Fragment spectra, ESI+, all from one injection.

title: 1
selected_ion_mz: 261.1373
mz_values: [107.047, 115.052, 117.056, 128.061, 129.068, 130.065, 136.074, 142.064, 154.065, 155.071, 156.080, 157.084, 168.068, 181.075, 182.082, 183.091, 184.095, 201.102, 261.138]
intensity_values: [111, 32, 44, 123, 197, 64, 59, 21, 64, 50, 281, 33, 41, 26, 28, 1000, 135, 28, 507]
assignment: [null, null, null, null, "C10H9+", "C9H8N+", null, null, "C11H8N+", null, "C11H10N+", null, null, null, null, "C12H11N2+ (C6H6 lost)", null, null, "precursor"]
Interpretation: Tentatively 2,5-dibenzylpyrazine, c1ccc(Cc2cnc(Cc3ccccc3)cn2)cc1 or a related isomer (C18H16N2, [M+H]+). RT 1.6 min.
Ranked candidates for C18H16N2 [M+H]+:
2,5-dibenzylpyrazine, c1ccc(Cc2cnc(Cc3ccccc3)cn2)cc1 0.18
4,6-dibenzylpyrimidine, c1ccc(Cc2cc(Cc3ccccc3)ncn2)cc1 0.04
something else 0.78

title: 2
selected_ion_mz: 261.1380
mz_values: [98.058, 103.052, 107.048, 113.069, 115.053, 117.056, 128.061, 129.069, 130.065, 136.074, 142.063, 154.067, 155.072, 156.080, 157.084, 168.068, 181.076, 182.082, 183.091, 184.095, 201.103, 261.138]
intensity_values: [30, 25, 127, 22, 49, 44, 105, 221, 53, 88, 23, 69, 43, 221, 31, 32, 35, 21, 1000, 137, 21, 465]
assignment: [null, null, null, null, "C9H7+", null, null, "C10H9+", "C9H8N+", null, null, null, null, "C11H10N+", null, null, null, null, "C12H11N2+ (C6H6 lost)", null, null, "precursor"]
Interpretation: Tentatively 2,5-dibenzylpyrazine, c1ccc(Cc2cnc(Cc3ccccc3)cn2)cc1 or a related isomer (C18H16N2, [M+H]+). RT 1.8 min.
Ranked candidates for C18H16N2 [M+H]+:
2,5-dibenzylpyrazine, c1ccc(Cc2cnc(Cc3ccccc3)cn2)cc1 0.18
4,6-dibenzylpyrimidine, c1ccc(Cc2cc(Cc3ccccc3)ncn2)cc1 0.04
something else 0.78

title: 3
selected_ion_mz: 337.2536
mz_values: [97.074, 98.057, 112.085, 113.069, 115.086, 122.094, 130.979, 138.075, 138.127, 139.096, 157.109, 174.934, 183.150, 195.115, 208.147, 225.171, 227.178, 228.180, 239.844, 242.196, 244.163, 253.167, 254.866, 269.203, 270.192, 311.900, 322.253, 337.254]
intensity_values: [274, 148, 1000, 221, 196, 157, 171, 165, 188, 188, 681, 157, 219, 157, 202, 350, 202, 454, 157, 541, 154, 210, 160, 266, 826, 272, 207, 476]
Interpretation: Small ions: 138.127 C9H16N+, 115.086 C5H11N2O+. Formula: undetermined. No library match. RT 3.0 min.

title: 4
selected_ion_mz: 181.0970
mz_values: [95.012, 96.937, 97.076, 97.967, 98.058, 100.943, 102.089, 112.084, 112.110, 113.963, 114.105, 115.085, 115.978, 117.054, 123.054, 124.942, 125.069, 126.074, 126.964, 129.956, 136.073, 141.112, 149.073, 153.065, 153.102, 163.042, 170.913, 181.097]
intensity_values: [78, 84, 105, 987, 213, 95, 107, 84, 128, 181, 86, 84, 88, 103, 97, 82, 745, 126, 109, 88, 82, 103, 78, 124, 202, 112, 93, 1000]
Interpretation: Ion formula probably C9H13N2O2+. A better scan would help confirm this. RT 3.3 min.

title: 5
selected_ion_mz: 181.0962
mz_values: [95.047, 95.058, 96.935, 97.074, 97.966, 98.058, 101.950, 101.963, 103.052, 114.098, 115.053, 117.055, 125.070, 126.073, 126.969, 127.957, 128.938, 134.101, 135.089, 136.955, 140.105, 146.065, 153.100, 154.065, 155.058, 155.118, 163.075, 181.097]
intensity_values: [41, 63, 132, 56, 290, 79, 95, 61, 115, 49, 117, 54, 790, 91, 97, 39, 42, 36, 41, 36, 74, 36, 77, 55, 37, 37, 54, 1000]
assignment: ["C6H7O+ (C3H6N2O lost)", "C5H7N2+ (C4H6O2 lost)", null, "C5H9N2+ (C4H4O2 lost)", null, "C5H8NO+ (C4H5NO lost)", null, null, "C8H7+ (CH6N2O2 lost)", null, null, null, "C6H9N2O+ (C3H4O lost)", null, null, null, null, null, "C8H11N2+ (CH2O2 lost)", null, null, null, "C8H13N2O+ (CO lost)", null, null, null, null, "precursor"]
Interpretation: Ion formula probably C9H13N2O2+. RT 3.4 min.

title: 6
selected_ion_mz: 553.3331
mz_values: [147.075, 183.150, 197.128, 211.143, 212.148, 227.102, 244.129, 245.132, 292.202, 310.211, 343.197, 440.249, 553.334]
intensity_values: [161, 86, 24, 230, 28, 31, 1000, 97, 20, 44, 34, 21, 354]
assignment: ["C5H11N2O3+", null, null, "C11H19N2O2+", null, null, null, null, null, null, null, null, "precursor"]
Interpretation: Tentatively CC(C)CC(N)C(=O)N1CCCC1C(=O)NC(C(=O)N1CCCC1C(=O)NC(CCC(N)=O)C(=O)O)C(C)C or a related isomer (C26H44N6O7, [M+H]+). RT 4.0 min.
Ranked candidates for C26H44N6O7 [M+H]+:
CC(C)CC(N)C(=O)N1CCCC1C(=O)NC(C(=O)N1CCCC1C(=O)NC(CCC(N)=O)C(=O)O)C(C)C 0.54
CCC(C)C(N)C(=O)N1CCCC1C(=O)NC(C(=O)N1CCCC1C(=O)NC(CCC(N)=O)C(=O)O)C(C)C (in silico) 0.07
something else 0.39

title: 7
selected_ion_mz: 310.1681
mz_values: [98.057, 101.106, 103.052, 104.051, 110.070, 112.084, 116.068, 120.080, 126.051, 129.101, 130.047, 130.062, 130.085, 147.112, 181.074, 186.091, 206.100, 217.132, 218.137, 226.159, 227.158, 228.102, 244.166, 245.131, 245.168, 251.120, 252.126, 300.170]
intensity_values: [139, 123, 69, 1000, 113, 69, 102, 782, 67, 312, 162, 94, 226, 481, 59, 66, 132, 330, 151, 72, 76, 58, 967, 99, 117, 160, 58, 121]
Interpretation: Small ions: 116.068 C5H10NO2+, 101.106 C5H13N2+. Ranked ion formulas (unconfirmed): C14H24N5OS+, score 0.11. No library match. RT 4.1 min.

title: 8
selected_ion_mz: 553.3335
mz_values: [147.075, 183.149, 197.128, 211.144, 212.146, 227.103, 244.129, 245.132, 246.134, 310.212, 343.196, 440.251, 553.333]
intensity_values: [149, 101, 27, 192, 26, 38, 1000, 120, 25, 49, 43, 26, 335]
assignment: ["C5H11N2O3+", "C10H19N2O+", null, null, null, null, null, null, null, null, null, null, "precursor"]
Interpretation: Tentatively CC(C)CC(N)C(=O)N1CCCC1C(=O)NC(C(=O)N1CCCC1C(=O)NC(CCC(N)=O)C(=O)O)C(C)C or a related isomer (C26H44N6O7, [M+H]+). RT 4.1 min.
Ranked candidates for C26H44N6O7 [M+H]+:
CC(C)CC(N)C(=O)N1CCCC1C(=O)NC(C(=O)N1CCCC1C(=O)NC(CCC(N)=O)C(=O)O)C(C)C 0.54
CCC(C)C(N)C(=O)N1CCCC1C(=O)NC(C(=O)N1CCCC1C(=O)NC(CCC(N)=O)C(=O)O)C(C)C (in silico) 0.07
something else 0.39

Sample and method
Organism: Xenorhabdus
MS platform: impact
Preparation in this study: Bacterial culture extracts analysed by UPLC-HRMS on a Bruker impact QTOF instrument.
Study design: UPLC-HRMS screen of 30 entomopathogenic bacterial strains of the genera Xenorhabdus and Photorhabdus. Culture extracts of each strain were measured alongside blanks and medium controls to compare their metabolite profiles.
Title: Xenorhabdus Photorhabdus GoetheUni
